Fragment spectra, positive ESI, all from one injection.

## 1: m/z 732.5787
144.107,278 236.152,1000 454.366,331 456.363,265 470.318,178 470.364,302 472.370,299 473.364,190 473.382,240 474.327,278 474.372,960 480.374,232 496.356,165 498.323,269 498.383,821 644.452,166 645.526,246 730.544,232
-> Formula: undetermined. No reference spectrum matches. Eluted at 11.6 min.

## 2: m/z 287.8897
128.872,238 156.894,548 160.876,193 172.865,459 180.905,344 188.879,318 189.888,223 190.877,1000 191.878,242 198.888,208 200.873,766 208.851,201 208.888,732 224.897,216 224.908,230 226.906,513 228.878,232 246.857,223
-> Best ion formula, uncertain: C4H5Cl2KNO5S+. This scan alone may not settle the call. Much of the strong signal is not assigned to this ion. Eluted at 12.5 min.

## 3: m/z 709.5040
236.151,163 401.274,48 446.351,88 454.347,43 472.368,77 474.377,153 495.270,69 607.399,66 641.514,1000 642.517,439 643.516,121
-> Best ion formula, uncertain: C37H74O10P+. Eluted at 10.6 min.
Peaks: m/z 495.270 C23H44O9P+ | m/z 607.399 C31H60O9P+ (loss of C6H14O)

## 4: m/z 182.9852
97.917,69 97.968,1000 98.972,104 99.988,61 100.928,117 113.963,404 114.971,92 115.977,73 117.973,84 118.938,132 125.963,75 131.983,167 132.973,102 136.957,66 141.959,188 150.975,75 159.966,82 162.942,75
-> Reads as inorganic or metal-containing ion. Confidence 0.80. Eluted at 12.8 min.

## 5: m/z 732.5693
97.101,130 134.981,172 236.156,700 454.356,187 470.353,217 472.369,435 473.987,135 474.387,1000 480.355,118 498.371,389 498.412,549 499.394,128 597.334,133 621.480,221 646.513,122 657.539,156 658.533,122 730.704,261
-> Mass differences fit C2H5NO2 to 657.539. Low-mass fragments fit 97.101 C7H13+. Formula: undetermined. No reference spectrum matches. Eluted at 11.6 min.

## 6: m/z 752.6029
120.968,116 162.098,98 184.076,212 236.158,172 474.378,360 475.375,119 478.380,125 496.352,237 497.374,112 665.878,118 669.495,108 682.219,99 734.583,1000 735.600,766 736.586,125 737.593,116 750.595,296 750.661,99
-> Best ion formula, uncertain: C44H82NO8+. This spectrum alone may not be enough to confirm it. Eluted at 10.8 min.

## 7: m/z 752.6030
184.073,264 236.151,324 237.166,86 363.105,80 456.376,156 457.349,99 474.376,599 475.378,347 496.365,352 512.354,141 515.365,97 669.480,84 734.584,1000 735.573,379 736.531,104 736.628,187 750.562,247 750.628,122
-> Best ion formula, uncertain: C44H82NO8+. Eluted at 12.2 min.

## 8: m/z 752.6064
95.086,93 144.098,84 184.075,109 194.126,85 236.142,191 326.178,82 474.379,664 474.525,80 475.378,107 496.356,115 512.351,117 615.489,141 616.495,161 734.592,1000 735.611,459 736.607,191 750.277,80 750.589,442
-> Mass differences fit H2O to 734.592. Low-mass fragments fit 95.086 C7H11+. Formula: undetermined. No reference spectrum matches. Eluted at 10.6 min.

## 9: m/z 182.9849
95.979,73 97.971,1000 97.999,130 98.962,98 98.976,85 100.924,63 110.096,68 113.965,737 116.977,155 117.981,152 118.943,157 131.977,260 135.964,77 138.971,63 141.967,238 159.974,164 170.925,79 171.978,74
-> Reads as inorganic or metal-containing ion. This scan alone may not settle the call. Confidence 0.77. Eluted at 12.7 min.

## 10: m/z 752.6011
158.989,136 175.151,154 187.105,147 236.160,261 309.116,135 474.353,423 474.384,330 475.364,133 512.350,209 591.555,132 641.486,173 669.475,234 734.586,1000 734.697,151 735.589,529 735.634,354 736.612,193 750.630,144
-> Best ion formula, uncertain: C44H82NO8+. Eluted at 10.9 min.

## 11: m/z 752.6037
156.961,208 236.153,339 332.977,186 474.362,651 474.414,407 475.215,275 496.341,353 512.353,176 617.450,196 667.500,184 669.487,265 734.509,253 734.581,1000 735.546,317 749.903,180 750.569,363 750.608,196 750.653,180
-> Best ion formula, uncertain: C44H82NO8+. Much of the strong signal is not assigned to this ion. Eluted at 12.0 min.

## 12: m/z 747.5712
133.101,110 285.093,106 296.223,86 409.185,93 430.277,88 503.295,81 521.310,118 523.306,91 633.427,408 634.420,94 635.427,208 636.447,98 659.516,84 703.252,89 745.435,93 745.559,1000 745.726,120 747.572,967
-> Low-mass fragments fit 133.101 C10H13+. Ranked ion formulas (unconfirmed): C40H79N2O10+, score 0.44. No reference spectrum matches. Eluted at 11.1 min.

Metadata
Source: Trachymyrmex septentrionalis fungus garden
Mass spectrometer: maXis
Extract: DCM:MeOH 2:1
Material: fungus garden
Method: C18 UHPLC, maXis Q-TOF ESI
Dataset: 20180213 NSF FGA metadata MassIVE
Repository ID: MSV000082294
